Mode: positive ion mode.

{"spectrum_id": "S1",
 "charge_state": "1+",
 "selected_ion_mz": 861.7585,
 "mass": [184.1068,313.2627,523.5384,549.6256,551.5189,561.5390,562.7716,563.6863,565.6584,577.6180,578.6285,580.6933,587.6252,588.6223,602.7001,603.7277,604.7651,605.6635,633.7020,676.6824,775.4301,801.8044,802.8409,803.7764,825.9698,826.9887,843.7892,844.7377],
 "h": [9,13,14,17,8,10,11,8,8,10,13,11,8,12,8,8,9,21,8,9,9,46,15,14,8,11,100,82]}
Ion formula probably C53H101N2O6+. Another ion of the same compound would help confirm this. RT = 69.8 min

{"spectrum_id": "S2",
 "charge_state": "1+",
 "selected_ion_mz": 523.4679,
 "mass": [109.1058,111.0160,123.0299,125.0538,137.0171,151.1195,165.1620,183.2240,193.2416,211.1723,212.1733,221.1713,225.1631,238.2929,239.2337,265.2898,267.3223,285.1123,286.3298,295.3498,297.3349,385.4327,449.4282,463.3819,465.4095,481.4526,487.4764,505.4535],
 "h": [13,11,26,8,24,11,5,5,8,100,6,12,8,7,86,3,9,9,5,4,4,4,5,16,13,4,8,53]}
The ion is C33H63O4+. A better scan would help confirm this. RT = 69.9 min

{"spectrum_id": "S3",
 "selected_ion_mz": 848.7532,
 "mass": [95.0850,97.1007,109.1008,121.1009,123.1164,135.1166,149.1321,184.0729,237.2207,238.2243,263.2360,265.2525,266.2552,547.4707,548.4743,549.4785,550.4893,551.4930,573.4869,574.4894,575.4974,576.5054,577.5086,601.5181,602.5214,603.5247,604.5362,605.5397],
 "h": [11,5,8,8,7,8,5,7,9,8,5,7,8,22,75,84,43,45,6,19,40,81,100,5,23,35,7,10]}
Ion formula probably C53H100NO6+. The selected precursor is its M+2 isotope peak. RT = 69.9 min

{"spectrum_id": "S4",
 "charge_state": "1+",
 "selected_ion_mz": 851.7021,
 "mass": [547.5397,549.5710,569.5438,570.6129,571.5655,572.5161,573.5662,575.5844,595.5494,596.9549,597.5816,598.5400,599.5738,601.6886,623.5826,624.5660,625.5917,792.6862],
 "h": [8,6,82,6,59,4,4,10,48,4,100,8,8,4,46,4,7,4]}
Ion formula probably C53H96NaO6+. A better scan would help confirm this. RT = 69.9 min

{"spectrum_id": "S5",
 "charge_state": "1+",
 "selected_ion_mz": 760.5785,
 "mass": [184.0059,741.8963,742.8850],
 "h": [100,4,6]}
Ion formula probably C42H83NO8P+. Class: Glycerophospholipids. RT = 70.1 min

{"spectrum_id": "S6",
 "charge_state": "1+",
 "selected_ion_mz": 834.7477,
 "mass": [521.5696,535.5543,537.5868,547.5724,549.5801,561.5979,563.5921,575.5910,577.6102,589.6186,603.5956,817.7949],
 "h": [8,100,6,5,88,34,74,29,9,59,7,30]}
Ion formula probably C52H100NO6+. A better scan would help confirm this. RT = 70.1 min

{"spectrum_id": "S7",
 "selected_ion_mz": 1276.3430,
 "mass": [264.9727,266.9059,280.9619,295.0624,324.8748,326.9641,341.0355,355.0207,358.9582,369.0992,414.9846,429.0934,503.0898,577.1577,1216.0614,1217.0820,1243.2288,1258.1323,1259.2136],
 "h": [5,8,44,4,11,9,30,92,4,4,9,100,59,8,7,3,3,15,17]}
Reads as siloxane background ion. A better scan would help confirm this. RT = 70.2 min

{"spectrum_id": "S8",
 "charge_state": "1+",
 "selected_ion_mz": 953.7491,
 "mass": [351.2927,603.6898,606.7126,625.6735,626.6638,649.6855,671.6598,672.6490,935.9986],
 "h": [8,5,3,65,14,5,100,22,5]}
The ion is C61H102NaO6+. A better scan would help confirm this. RT = 70.4 min

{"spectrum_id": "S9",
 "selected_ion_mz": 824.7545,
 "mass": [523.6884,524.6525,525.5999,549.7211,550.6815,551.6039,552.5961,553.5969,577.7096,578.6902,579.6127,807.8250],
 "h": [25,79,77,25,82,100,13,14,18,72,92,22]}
Ion formula probably C51H100NO6+. The selected precursor is its M+2 isotope peak. RT = 70.4 min

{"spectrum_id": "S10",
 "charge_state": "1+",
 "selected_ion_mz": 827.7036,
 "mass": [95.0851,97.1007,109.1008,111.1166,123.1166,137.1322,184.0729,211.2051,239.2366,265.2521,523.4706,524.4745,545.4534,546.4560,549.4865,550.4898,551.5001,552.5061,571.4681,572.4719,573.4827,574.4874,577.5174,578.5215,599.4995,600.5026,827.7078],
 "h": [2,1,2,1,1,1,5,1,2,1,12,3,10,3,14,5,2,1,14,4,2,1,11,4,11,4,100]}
Fragments with one fitting formula: 123.1166 C9H15+, 109.1008 C8H13+, 97.1007 C7H13+, 95.0851 C7H11+. RT = 70.4 min

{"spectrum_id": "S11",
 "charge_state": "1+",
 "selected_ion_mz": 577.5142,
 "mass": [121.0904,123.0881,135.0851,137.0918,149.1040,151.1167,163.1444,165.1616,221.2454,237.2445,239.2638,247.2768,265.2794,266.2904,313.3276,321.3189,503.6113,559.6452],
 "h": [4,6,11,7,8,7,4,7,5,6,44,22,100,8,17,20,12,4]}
The ion is C37H69O4+. A better scan would help confirm this. Much of the strong signal is not assigned to this ion. RT = 70.5 min

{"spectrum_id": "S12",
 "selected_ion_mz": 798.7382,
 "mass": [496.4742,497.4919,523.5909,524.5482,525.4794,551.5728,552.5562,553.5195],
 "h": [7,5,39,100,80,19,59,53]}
Ion formula probably C49H98NO6+. The selected precursor is its M+2 isotope peak. RT = 70.5 min

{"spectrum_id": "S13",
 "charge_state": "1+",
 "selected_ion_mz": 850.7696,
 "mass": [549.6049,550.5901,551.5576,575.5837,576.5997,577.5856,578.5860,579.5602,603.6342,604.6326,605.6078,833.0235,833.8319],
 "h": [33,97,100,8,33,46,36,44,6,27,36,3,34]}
Ion formula probably C53H102NO6+. The selected precursor is its M+2 isotope peak. RT = 70.5 min

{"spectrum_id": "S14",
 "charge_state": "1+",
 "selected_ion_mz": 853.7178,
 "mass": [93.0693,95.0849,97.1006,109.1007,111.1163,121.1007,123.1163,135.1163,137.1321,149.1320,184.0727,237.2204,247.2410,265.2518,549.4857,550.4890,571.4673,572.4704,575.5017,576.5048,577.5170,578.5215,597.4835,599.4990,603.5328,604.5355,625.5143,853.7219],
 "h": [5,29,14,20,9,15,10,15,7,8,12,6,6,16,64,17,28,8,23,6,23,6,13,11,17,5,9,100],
 "ion": ["C7H9+","C7H11+","C7H13+","C8H13+","C8H15+","C9H13+","C9H15+","C10H15+","C10H17+","C11H17+","C9H12O4+•","C16H29O+","C18H31+","C18H33O+","","","C35H64NaO4+","","C37H67O4+","","","","C37H66NaO4+","","C39H71O4+","","C39H70NaO4+","C53H98NaO6+ precursor"]}
Ion formula probably C53H98NaO6+. RT = 70.5 min

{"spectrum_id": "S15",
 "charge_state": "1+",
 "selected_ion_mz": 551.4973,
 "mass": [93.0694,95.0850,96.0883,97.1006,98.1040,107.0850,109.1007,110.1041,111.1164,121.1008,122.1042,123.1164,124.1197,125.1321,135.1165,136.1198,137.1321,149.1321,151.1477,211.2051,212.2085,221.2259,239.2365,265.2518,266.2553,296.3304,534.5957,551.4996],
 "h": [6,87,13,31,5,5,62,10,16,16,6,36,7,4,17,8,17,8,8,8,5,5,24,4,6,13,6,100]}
Fragments with one fitting formula: 151.1477 C11H19+, 149.1321 C11H17+, 137.1321 C10H17+, 135.1165 C10H15+, 123.1164 C9H15+, 121.1008 C9H13+, 111.1164 C8H15+, 109.1007 C8H13+, 107.0850 C8H11+, 97.1006 C7H13+, 95.0850 C7H11+, 93.0694 C7H9+. Candidate ion formulas, none certain: C35H67O4+ (score 0.28, explains 74%). RT = 70.6 min

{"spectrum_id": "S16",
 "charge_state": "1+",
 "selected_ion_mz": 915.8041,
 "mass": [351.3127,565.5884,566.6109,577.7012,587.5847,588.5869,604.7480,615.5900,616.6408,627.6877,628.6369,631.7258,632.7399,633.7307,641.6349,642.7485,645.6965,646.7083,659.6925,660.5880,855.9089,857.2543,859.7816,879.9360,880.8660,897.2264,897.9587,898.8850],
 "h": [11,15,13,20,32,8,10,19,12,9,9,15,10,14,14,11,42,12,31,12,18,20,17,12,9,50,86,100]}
Ion formula probably C57H107N2O6+. Another ion of the same compound would help confirm this. RT = 70.7 min

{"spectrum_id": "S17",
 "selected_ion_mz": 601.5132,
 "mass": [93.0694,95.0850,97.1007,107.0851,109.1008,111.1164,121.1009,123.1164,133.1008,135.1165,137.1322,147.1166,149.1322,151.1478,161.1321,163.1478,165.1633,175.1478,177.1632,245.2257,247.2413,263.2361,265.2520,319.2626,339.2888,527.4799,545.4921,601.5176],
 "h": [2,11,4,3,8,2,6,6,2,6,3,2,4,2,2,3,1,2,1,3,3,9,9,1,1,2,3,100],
 "ion": ["C7H9+","C7H11+","C7H13+","C8H11+","C8H13+","C8H15+","C9H13+","C9H15+","C10H13+","C10H15+","C10H17+","C11H15+","C11H17+","C11H19+","C12H17+","C12H19+","C12H21+","C13H19+","C13H21+","C18H29+","C18H31+","C18H31O+","C18H33O+","C21H35O2+","C21H39O3+","C36H63O2+ (loss of C3H6O2)","C36H65O3+ (loss of C3H4O)","C39H69O4+ precursor"]}
C39H69O4+; most likely C39H70O5 as [M+H-H2O]+. No structure assigned. RT = 70.7 min

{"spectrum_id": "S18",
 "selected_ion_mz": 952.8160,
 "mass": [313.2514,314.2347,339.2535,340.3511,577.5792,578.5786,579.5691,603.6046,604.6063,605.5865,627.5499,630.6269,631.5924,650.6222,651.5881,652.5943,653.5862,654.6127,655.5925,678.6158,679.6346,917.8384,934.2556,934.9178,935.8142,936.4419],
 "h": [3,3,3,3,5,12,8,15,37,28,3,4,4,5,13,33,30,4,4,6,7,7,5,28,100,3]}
Ion formula probably C61H108NO6+. The selected precursor is its M+2 isotope peak. RT = 70.8 min

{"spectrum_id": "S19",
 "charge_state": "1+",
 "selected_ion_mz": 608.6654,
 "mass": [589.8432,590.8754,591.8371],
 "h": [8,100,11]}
Ion formula probably C41H86NO+. RT = 70.8 min

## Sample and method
Organism or sample type: Homo sapiens
Mass spectrometer: LTQ Orbitrap Velos
Treatment: mock infection
Method: lipidomics, positive mode
Time: 7 hours
Material: Calu-3 2B4 cells
Project: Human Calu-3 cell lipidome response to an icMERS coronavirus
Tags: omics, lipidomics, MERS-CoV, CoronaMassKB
